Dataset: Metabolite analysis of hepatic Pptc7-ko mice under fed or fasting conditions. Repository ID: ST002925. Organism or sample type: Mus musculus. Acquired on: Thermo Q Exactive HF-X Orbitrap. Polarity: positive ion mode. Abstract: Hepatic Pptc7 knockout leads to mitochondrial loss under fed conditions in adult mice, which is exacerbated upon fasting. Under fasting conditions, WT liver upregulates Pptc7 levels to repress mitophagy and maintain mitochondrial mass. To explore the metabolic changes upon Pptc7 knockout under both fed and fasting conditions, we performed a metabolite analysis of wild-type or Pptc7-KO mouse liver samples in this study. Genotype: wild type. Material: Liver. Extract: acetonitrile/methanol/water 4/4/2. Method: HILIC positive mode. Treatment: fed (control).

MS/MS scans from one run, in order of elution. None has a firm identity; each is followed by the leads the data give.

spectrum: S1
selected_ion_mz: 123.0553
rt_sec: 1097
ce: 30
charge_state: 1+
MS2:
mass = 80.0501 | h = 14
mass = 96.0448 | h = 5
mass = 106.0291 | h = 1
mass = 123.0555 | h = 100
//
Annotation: Main product ions: 106.0291 C6H4NO+, 96.0448 C5H6NO+, 80.0501 C5H6N+. [M+H]+ of C6H6N2O, probably Nicotinamide, NC(=O)c1cccnc1.
Structure candidates for C6H6N2O [M+H]+, most likely first: Nicotinamide, NC(=O)c1cccnc1 (0.73) | something else (0.27)

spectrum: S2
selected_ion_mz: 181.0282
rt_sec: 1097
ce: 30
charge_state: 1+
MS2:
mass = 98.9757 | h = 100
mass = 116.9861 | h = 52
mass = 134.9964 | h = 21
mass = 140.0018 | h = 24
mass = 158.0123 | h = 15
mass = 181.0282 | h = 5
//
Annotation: Probably not a sample metabolite as such: calcium adduct ion, CaC6H9N2O2+.

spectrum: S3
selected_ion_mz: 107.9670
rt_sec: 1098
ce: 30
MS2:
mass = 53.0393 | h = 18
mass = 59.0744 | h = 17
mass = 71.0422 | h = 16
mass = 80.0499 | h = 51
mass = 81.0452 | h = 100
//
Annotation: Not annotated.

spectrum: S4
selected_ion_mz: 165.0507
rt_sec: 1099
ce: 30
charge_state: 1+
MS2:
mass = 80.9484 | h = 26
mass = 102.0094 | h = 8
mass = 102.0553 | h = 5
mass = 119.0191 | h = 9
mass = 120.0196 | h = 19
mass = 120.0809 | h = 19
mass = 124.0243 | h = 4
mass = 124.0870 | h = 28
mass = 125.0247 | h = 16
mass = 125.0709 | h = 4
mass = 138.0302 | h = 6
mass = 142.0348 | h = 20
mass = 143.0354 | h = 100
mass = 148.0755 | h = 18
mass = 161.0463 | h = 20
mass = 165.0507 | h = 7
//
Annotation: Probably not a sample metabolite as such: magnesium adduct ion, MgC6H9N2O2+. A better scan would help confirm this.

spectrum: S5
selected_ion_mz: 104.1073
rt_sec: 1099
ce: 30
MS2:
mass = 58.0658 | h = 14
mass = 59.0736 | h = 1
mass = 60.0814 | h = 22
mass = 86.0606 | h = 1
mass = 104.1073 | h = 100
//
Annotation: Fragment formulas: 60.0814 C3H10N+, 58.0658 C3H8N+. [M]+ of C5H14NO; a weak lead is Choline, C[N+](C)(C)CCO or something close to it.
Structure candidates for C5H14NO [M]+, most likely first: Choline, C[N+](C)(C)CCO (0.46) | something else (0.54)

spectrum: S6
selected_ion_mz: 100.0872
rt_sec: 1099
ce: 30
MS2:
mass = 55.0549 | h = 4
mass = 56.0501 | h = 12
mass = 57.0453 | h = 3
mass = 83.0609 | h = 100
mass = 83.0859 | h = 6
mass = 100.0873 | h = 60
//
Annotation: Fragment formulas: 83.0609 C4H7N2+, 56.0501 C3H6N+. C4H10N3+; most likely C4H9N3 as [M+H]+. No structure assigned.

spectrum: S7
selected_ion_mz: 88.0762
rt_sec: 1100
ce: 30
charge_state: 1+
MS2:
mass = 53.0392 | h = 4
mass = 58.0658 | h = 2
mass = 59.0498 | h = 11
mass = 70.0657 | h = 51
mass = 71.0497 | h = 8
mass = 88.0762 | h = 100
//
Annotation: Assigned ions: 70.0657 C4H8N+, 59.0498 C3H7O+. C4H10NO+; most likely C4H9NO as [M+H]+. No structure assigned.
Structure candidates for C4H9NO [M+H]+, most likely first: 3-aminobut-3-en-2-ol, C=C(N)C(C)O (0.12) | 1-aminobut-3-en-1-ol, C=CCC(N)O (0.04) | 2-methylazetidin-2-ol, CC1(O)CCN1 (0.04) | something else (0.80)

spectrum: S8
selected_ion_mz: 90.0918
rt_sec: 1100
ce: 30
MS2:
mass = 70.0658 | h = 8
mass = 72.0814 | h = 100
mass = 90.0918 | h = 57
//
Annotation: C4H12NO+; most likely C4H11NO as [M+H]+. No structure assigned.
Structure candidates for C4H11NO [M+H]+, most likely first: Dimethylethanolamine, CN(C)CCO (0.48) | 2-(ethylamino)ethanol, CCNCCO (0.04) | something else (0.48)

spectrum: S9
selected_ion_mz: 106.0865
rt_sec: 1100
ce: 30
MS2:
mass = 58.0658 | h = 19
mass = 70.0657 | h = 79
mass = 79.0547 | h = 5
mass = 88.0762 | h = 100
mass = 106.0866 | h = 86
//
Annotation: Peaks explained: 88.0762 C4H10NO+, 70.0657 C4H8N+. [M+H]+ of C4H11NO2, probably Diethanolamine, OCCNCCO.
Structure candidates for C4H11NO2 [M+H]+, most likely first: Diethanolamine, OCCNCCO (0.72) | something else (0.28)

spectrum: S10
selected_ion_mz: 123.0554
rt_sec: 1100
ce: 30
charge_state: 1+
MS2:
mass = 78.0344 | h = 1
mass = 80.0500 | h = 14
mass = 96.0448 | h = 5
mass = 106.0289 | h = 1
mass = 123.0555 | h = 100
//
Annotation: Fragment formulas: 106.0289 C6H4NO+, 96.0448 C5H6NO+, 80.0500 C5H6N+. [M+H]+ of C6H6N2O; best candidate, uncertain: Nicotinamide, NC(=O)c1cccnc1.
Structure candidates for C6H6N2O [M+H]+, most likely first: Nicotinamide, NC(=O)c1cccnc1 (0.65) | something else (0.35)

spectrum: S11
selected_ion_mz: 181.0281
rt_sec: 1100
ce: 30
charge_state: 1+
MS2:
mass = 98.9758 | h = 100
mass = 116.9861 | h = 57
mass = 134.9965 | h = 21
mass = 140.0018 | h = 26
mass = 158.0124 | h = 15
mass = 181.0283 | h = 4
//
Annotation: Probably not a sample metabolite as such: calcium adduct ion, CaC6H9N2O2+.

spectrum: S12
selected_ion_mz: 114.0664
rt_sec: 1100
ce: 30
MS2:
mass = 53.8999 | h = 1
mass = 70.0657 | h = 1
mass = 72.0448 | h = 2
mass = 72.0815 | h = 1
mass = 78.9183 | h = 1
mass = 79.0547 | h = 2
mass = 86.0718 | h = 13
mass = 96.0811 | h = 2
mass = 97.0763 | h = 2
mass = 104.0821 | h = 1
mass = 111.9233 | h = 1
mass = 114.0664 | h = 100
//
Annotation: Fragment formulas: 86.0718 C3H8N3+, 72.0448 C3H6NO+. [M+H]+ of C4H7N3O; a weak lead is Creatinine, CN1CC(=O)NC1=N or something close to it. Likely class: Carboxylic acids and derivatives.
Structure candidates, most likely first: Creatinine, CN1CC(=O)NC1=N as [M+H]+ (0.38) | Creatine, CN(CC(=O)O)C(=N)N as [M+H-H2O]+ (0.07) | something else (0.55)

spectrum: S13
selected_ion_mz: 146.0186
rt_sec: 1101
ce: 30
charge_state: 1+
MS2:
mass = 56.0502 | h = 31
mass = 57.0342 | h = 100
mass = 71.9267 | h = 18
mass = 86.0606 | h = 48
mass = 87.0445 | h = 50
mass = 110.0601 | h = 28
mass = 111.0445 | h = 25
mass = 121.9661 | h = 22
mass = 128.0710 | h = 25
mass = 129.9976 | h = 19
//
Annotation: Unknown.

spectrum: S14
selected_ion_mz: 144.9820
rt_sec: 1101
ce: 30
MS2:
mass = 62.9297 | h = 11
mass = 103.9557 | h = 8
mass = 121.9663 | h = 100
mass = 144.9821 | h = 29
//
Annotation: Likely inorganic or metal-containing ion.

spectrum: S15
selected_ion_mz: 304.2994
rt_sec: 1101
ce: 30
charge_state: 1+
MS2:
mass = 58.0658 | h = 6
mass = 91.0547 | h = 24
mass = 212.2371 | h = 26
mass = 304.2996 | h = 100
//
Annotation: Assigned ions: 212.2371 C14H30N+, 91.0547 C7H7+, 58.0658 C3H8N+. [M]+ of C21H38N; a weak lead is Benzododecinium, CCCCCCCCCCCC[N+](C)(C)Cc1ccccc1 or something close to it. Likely class: Benzene and substituted derivatives.
Structure candidates for C21H38N [M]+, most likely first: Benzododecinium, CCCCCCCCCCCC[N+](C)(C)Cc1ccccc1 (0.53) | something else (0.47)

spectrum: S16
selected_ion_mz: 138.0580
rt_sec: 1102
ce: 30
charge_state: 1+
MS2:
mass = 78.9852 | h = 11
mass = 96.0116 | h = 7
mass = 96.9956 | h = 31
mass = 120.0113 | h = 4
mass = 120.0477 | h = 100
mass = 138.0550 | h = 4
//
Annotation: Neutral losses: H2O to 120.0477, C3H9N to 78.9852.

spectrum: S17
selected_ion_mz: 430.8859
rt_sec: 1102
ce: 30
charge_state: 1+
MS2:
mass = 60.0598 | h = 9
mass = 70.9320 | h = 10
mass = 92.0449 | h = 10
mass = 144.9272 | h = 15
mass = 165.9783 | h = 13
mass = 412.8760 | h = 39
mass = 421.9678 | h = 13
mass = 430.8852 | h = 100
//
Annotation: Likely inorganic or metal-containing ion.

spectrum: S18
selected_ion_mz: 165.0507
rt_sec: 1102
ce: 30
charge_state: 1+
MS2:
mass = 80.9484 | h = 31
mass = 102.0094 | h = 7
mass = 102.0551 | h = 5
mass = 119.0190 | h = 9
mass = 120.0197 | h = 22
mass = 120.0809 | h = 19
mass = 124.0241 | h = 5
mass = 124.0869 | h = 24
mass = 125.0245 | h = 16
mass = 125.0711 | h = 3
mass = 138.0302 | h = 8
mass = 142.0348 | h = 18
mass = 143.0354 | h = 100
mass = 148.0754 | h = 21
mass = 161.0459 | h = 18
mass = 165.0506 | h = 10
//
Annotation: Probably not a sample metabolite as such: magnesium adduct ion, MgC6H9N2O2+. A better scan would help confirm this.

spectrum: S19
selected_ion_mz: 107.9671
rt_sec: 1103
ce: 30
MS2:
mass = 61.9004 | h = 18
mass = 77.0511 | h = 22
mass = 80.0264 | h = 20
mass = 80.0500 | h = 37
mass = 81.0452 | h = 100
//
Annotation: Not annotated.

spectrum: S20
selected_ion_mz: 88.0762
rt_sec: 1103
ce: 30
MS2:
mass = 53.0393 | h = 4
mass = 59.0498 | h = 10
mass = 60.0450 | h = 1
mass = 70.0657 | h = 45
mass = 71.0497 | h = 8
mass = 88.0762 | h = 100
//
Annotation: Main product ions: 71.0497 C4H7O+, 70.0657 C4H8N+, 59.0498 C3H7O+, 53.0393 C4H5+. C4H10NO+; most likely C4H9NO as [M+H]+. No structure assigned.
Structure candidates for C4H9NO [M+H]+, most likely first: 3-aminobut-3-en-2-ol, C=C(N)C(C)O (0.12) | 1-aminobut-3-en-1-ol, C=CCC(N)O (0.04) | 2-methylazetidin-2-ol, CC1(O)CCN1 (0.04) | something else (0.80)

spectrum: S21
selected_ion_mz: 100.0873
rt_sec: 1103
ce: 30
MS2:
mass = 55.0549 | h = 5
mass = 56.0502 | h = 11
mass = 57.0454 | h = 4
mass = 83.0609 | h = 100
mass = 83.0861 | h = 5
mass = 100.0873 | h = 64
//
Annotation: Neutral losses: NH3 to 83.0609. Fragments with one fitting formula: 83.0861 C6H11+, 83.0609 C4H7N2+.

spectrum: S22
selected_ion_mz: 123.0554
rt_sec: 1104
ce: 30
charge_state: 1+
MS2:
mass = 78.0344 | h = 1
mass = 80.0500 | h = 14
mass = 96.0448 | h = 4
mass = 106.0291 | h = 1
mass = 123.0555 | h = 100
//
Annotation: Fragment formulas: 106.0291 C6H4NO+, 96.0448 C5H6NO+, 80.0500 C5H6N+. [M+H]+ of C6H6N2O; best candidate, uncertain: Nicotinamide, NC(=O)c1cccnc1.
Structure candidates for C6H6N2O [M+H]+, most likely first: Nicotinamide, NC(=O)c1cccnc1 (0.65) | something else (0.35)

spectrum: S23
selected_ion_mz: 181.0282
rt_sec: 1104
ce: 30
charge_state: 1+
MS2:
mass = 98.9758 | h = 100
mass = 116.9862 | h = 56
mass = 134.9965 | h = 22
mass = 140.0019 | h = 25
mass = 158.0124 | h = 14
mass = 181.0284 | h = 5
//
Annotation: Probably not a sample metabolite as such: calcium adduct ion, CaC6H9N2O2+.

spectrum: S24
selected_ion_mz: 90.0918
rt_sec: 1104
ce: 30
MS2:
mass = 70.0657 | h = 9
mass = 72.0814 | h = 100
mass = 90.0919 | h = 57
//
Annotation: C4H12NO+; most likely C4H11NO as [M+H]+. No structure assigned.
Structure candidates for C4H11NO [M+H]+, most likely first: Dimethylethanolamine, CN(C)CCO (0.48) | 2-(ethylamino)ethanol, CCNCCO (0.04) | something else (0.48)

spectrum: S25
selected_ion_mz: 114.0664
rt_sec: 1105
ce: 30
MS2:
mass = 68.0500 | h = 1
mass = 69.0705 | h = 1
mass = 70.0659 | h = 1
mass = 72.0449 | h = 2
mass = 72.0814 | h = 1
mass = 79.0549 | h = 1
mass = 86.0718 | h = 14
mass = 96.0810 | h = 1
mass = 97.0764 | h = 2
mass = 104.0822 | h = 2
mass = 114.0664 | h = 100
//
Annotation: Peaks explained: 86.0718 C3H8N3+, 72.0449 C3H6NO+. [M+H]+ of C4H7N3O; a weak lead is Creatinine, CN1CC(=O)NC1=N or something close to it.
Structure candidates, most likely first: Creatinine, CN1CC(=O)NC1=N as [M+H]+ (0.38) | Creatine, CN(CC(=O)O)C(=N)N as [M+H-H2O]+ (0.07) | something else (0.55)
